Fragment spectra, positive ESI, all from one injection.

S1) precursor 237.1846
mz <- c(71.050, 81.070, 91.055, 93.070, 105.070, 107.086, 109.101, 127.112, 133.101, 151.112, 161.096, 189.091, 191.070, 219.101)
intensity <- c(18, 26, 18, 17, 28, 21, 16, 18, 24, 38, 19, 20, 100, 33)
assignment <- c("C4H7O+", "C6H9+", "C7H7+", "C7H9+", "C8H9+", "C8H11+", "C8H13+", "C8H15O+", "C10H13+", "C10H15O+", NA, NA, NA, NA)
Interpretation: Tentative composition C15H25O2+. This spectrum alone may not be enough to confirm it. CE 27.5.

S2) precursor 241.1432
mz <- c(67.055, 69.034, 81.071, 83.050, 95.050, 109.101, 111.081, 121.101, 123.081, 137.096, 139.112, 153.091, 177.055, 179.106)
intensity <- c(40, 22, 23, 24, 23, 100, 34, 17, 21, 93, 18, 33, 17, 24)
assignment <- c("C5H7+", "C4H5O+", "C6H9+", "C5H7O+", "C6H7O+", "C8H13+", "C7H11O+", "C9H13+", "C8H11O+", "C9H13O+", "C9H15O+", "C9H13O2+", NA, "C11H15O2+")
Interpretation: Likely formula C13H20O4 ([M+H]+, ion C13H21O4+). CE 27.5.

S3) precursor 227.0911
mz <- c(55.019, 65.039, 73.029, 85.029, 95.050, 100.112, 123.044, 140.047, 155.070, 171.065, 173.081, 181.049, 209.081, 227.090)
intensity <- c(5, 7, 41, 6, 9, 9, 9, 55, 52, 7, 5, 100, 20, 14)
assignment <- c("C3H3O+", "C5H5+", "C3H5O2+", "C4H5O2+", "C6H7O+", NA, "C7H7O2+", "C7H8O3+•", "C8H11O3+", "C8H11O4+", "C8H13O4+", "C9H9O4+", "C11H13O4+", "precursor")
Interpretation: [M+H]+ of C11H14O5; best candidate, uncertain: COc1cc(C(=O)CCO)cc(OC)c1O. Likely class: Organooxygen compounds. CE 27.5.
Possible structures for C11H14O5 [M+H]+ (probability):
- COc1cc(C(=O)CCO)cc(OC)c1O: 0.67
- other: 0.33

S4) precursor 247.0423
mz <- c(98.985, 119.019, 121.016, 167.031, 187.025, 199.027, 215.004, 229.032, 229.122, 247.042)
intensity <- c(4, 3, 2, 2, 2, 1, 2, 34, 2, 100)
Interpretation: Losses from the precursor: H2O to 229.032. Ranked ion formulas (unconfirmed): C7H12NaO8+ (score 0.73, explains 49%); C13H11O3S+ (score 0.25, explains 35%). If right, neutral C7H12O8, [M+Na]+. Under C7H12NaO8+: peaks explained: 229.032 C7H10NaO7+, 167.031 C6H8NaO4+. CE 27.5.

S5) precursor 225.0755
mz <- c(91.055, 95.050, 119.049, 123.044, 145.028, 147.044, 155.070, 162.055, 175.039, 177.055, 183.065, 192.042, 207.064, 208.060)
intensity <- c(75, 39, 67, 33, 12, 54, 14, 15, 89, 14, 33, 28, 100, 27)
assignment <- c("C7H7+", "C6H7O+", "C8H7O+", "C7H7O2+", "C9H5O2+", "C9H7O2+", "C8H11O3+", NA, "C10H7O3+", "C10H9O3+", "C9H11O4+", "C10H8O4+•", NA, NA)
Interpretation: [M+H]+ of C11H12O5; best candidate, uncertain: Sinapic acid, COc1cc(C=CC(=O)O)cc(OC)c1O. Likely class: Cinnamic acids and derivatives. CE 27.5.
Possible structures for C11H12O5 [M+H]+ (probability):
- Sinapic acid, COc1cc(C=CC(=O)O)cc(OC)c1O: 0.53
- other: 0.47

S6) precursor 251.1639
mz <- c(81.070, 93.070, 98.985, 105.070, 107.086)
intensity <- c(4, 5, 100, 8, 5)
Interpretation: Ion formula C15H23O3+; adduct and structure open. Some main peaks are unassigned, so the spectrum may be mixed. CE 27.5.

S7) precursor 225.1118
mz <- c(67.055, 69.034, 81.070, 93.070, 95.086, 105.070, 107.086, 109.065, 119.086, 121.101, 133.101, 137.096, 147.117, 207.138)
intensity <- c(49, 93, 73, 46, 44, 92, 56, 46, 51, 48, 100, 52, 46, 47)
assignment <- c("C5H7+", "C4H5O+", "C6H9+", "C7H9+", "C7H11+", "C8H9+", "C8H11+", "C7H9O+", "C9H11+", "C9H13+", "C10H13+", "C9H13O+", "C11H15+", NA)
Interpretation: Likely formula C12H16O4 ([M+H]+, ion C12H17O4+). CE 27.5.

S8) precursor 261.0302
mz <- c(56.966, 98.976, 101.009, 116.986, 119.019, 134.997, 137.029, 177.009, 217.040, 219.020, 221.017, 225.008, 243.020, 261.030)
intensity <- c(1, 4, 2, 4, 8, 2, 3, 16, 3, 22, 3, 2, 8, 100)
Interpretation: Losses from the precursor: H2O to 243.020, C2H2O to 219.020, CO2 to 217.040. CE 27.5.

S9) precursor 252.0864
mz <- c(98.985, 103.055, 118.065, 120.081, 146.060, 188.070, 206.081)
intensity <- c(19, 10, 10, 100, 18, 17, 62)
assignment <- c(NA, "C8H7+", "C8H8N+", "C8H10N+ phenylalanine immonium", "C9H8NO+", "C11H10NO2+", "C11H12NO3+")
Interpretation: [M+H]+ of C12H13NO5, probably n-carboxyacetyl-d-phenylalanine, O=C(O)CC(=O)NC(Cc1ccccc1)C(=O)O. CE 27.5.
Possible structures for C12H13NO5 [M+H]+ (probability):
- n-carboxyacetyl-d-phenylalanine, O=C(O)CC(=O)NC(Cc1ccccc1)C(=O)O: 0.74
- other: 0.26

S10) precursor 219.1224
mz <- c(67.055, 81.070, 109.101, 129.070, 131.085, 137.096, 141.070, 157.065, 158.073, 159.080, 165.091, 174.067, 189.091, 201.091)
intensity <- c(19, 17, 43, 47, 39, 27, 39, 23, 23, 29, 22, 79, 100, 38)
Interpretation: Likely formula C10H18O5 ([M+H]+, ion C10H19O5+). Some main peaks are unassigned, so the spectrum may be mixed. CE 27.5.

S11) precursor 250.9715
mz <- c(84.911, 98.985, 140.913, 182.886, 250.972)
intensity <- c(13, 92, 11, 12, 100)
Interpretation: Reads as inorganic or metal-containing ion. CE 27.5.

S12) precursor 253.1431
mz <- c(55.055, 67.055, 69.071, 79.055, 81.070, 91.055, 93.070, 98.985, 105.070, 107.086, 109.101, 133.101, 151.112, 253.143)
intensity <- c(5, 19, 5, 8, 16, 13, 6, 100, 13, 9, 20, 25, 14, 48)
assignment <- c("C4H7+", "C5H7+", "C5H9+", "C6H7+", "C6H9+", "C7H7+", "C7H9+", NA, "C8H9+", "C8H11+", "C8H13+", "C10H13+", "C10H15O+", "precursor")
Interpretation: Ion formula C14H21O4+; adduct and structure open. CE 27.5.

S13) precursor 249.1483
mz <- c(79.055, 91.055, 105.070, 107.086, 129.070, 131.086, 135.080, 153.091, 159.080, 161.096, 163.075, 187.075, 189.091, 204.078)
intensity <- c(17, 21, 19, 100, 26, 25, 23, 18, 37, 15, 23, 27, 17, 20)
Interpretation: Ranked ion formulas (unconfirmed): C15H21O3+ (score 0.86, explains 88%). Under C15H21O3+: fragment formulas: 189.091 C12H13O2+, 187.075 C12H11O2+, 163.075 C10H11O2+, 161.096 C11H13O+, 159.080 C11H11O+, 153.091 C9H13O2+, 135.080 C9H11O+, 131.086 C10H11+, 129.070 C10H9+, 107.086 C8H11+, 105.070 C8H9+, 91.055 C7H7+, 79.055 C6H7+. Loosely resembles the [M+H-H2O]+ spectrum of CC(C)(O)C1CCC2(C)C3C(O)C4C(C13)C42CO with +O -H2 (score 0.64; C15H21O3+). CE 27.5.

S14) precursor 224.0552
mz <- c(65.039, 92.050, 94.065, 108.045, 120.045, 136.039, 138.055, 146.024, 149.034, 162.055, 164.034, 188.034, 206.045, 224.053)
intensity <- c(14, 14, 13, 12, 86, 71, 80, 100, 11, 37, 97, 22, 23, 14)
assignment <- c("C5H5+", "C6H6N+", "C6H8N+", "C6H6NO+", "C7H6NO+", "C7H6NO2+", "C7H8NO2+", NA, NA, "C9H8NO2+", "C8H6NO3+", "C10H6NO3+", "C10H8NO4+", "precursor")
Interpretation: Tentatively 3-[(2-carboxyacetyl)amino]benzoic acid, O=C(O)CC(=O)Nc1cccc(C(=O)O)c1 or a related isomer (C10H9NO5, [M+H]+). CE 27.5.
Possible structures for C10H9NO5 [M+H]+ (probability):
- 3-[(2-carboxyacetyl)amino]benzoic acid, O=C(O)CC(=O)Nc1cccc(C(=O)O)c1: 0.22
- 2-(2-carboxyacetamido)benzoic acid, O=C(O)CC(=O)Nc1ccccc1C(=O)O: 0.05
- 4-[(2-carboxyacetyl)amino]benzoic acid, O=C(O)CC(=O)Nc1ccc(C(=O)O)cc1: 0.04
- other: 0.69

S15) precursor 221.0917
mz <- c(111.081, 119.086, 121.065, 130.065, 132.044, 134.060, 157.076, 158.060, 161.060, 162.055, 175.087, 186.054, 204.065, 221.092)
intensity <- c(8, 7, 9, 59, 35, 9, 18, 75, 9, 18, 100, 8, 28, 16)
assignment <- c("C7H11O+", "C9H11+", "C8H9O+", "C9H8N+", "C8H6NO+", "C8H8NO+", "C10H9N2+", "C10H8NO+", "C10H9O2+", "C9H8NO2+", "C10H11N2O+", "C11H8NO2+", "C11H10NO3+", "precursor")
Interpretation: [M+H]+ of C11H12N2O3; best candidate, uncertain: Oxindolylalanine, NC(CC1C(=O)Nc2ccccc21)C(=O)O. CE 27.5.
Possible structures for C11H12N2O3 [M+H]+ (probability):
- Oxindolylalanine, NC(CC1C(=O)Nc2ccccc21)C(=O)O: 0.60
- O=C(O)C1CC2c3ccccc3NOC2N1: 0.04
- 2-(3-amino-2-oxo-3,4-dihydro-1H-quinolin-4-yl)acetic acid, NC1C(=O)Nc2ccccc2C1CC(=O)O: 0.04
- O=C(O)C1CC2(O)c3ccccc3NC2N1: 0.03
- other: 0.29

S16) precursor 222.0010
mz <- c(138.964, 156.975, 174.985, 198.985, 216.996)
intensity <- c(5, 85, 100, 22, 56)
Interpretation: Reads as inorganic or metal-containing ion. CE 27.5.

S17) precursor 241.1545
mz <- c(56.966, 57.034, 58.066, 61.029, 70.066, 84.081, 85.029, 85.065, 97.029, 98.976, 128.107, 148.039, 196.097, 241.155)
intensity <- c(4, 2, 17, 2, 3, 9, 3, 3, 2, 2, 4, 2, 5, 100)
assignment <- c(NA, "C3H5O+", "C3H8N+", "C2H5O2+", "C4H8N+", "C5H10N+", "C4H5O2+", "C5H9O+", "C5H5O2+", NA, "C7H14NO+", NA, "C10H14NO3+", "precursor")
Interpretation: Tentative composition C12H21N2O3+. CE 27.5.

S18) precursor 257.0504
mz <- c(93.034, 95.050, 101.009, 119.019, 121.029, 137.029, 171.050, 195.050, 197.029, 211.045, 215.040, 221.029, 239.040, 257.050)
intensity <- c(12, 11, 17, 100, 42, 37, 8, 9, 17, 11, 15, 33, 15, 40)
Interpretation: Losses from the precursor: H2O to 239.040, 2 H2O to 221.029, C2H2O to 215.040, C2H4O2 to 197.029. CE 27.5.

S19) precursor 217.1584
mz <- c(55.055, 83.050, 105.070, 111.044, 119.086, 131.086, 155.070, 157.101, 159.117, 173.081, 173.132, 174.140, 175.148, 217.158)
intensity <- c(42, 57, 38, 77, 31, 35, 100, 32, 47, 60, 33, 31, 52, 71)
assignment <- c("C4H7+", "C5H7O+", "C8H9+", NA, "C9H11+", "C10H11+", NA, "C12H13+", "C12H15+", NA, "C13H17+", "C13H18+•", "C13H19+", "precursor")
Interpretation: Ion formula C15H21O+; adduct and structure open. CE 27.5.

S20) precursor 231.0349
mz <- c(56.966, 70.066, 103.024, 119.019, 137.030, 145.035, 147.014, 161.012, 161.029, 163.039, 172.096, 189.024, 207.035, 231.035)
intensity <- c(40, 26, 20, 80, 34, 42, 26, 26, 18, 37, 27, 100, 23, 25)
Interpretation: Losses from the precursor: C2H2O to 189.024, C3H2O3 to 145.035. CE 27.5.

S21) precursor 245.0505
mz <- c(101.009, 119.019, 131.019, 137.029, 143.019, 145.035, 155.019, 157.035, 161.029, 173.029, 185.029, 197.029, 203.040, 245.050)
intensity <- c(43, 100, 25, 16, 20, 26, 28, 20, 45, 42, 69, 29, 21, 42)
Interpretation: Losses from the precursor: C2H2O to 203.040, C2H4O2 to 185.029. CE 27.5.

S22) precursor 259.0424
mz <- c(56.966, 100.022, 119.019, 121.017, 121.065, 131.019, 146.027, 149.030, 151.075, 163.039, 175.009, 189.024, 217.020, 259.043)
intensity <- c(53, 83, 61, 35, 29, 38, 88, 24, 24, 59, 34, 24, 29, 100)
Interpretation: Small ions: 121.065 C8H9O+. CE 27.5.

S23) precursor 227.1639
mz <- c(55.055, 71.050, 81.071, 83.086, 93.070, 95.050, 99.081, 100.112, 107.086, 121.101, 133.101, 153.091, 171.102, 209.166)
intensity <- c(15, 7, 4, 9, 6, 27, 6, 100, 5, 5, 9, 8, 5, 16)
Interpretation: Likely formula C13H22O3 ([M+H]+, ion C13H23O3+). Some main peaks are unassigned, so the spectrum may be mixed. CE 27.5.

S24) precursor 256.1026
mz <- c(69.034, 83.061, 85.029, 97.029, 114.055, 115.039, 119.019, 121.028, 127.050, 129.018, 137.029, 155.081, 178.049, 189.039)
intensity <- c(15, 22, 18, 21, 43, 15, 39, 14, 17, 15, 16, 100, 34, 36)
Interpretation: Small ions: 155.081 C7H11N2O2+, 127.050 C5H7N2O2+, 97.029 C5H5O2+, 85.029 C4H5O2+, 83.061 C4H7N2+. CE 27.5.

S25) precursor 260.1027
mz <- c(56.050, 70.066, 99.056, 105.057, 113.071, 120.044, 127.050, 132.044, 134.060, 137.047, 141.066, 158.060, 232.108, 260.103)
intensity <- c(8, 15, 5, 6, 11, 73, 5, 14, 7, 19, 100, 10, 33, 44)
assignment <- c("C3H6N+", "C4H8N+", "C4H7N2O+", NA, "C5H9N2O+", "C7H6NO+", "C5H7N2O2+", "C8H6NO+", "C8H8NO+", "C7H7NO2+•", "C6H9N2O2+", "C10H8NO+", "C12H14N3O2+", "precursor")
Interpretation: Tentative composition C13H14N3O3+. CE 27.5.

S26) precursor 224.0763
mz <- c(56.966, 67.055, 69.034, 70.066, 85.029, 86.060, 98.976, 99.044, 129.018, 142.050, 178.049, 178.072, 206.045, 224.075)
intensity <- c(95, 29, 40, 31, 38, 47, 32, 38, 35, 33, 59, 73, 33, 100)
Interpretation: Losses from the precursor: CH2O2 to 178.072. Small ions: 99.044 C5H7O2+, 86.060 C4H8NO+, 85.029 C4H5O2+, 70.066 C4H8N+, 69.034 C4H5O+. Possible markers: 70.066 (proline immonium). CE 27.5.

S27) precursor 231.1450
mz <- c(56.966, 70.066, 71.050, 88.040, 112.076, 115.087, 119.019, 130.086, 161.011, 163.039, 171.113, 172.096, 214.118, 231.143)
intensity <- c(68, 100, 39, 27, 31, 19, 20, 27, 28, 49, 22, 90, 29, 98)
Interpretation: Losses from the precursor: NH3 to 214.118. Small ions: 171.113 C8H15N2O2+, 130.086 C6H12NO2+, 115.087 C5H11N2O+, 112.076 C6H10NO+, 88.040 C3H6NO2+. CE 27.5.

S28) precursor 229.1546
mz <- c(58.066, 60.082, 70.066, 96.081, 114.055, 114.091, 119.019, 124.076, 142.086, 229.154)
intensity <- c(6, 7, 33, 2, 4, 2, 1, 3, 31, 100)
assignment <- c("C3H8N+", "C3H10N+", "C4H8N+", "C6H10N+", "C5H8NO2+", "C6H12NO+", NA, "C7H10NO+", "C7H12NO2+", "precursor")
Interpretation: [M]+ of C11H21N2O3; best candidate, uncertain: Tmap, CC(C(=O)N1CCCC1C(=O)[O-])[N+](C)(C)C. CE 27.5.
Possible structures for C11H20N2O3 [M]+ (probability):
- Tmap, CC(C(=O)N1CCCC1C(=O)[O-])[N+](C)(C)C: 0.70
- other: 0.30

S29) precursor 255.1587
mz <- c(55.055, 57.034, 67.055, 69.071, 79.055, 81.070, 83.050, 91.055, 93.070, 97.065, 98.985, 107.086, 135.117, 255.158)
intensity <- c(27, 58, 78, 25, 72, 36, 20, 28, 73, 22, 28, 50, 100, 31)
assignment <- c("C4H7+", "C3H5O+", "C5H7+", "C5H9+", "C6H7+", "C6H9+", "C5H7O+", "C7H7+", "C7H9+", "C6H9O+", NA, "C8H11+", "C10H15+", "precursor")
Interpretation: Likely formula C14H22O4 ([M+H]+, ion C14H23O4+). CE 27.5.

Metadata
Source given for the study: Kadsura longipedunculata
Mass spectrometer: Q Exactive
Dataset: Reference metabolome of Kadsura longipedunculata, several tissues, redundant spectra removed
